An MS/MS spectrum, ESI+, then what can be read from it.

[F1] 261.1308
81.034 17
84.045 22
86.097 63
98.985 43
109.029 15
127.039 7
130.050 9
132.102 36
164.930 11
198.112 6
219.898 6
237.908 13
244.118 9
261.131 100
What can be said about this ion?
Low-mass fragments fit 132.102 C6H14NO2+, 86.097 C5H12N+, 84.045 C4H6NO+, 81.034 C5H5O+. Formula: undetermined. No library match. tR 1.0 min.

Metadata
Source: Homo sapiens
Instrument: Q Exactive
Study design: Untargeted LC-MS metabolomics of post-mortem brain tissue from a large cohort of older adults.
This injection: material: brain tissue
Title: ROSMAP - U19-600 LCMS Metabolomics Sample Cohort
Tags: brain
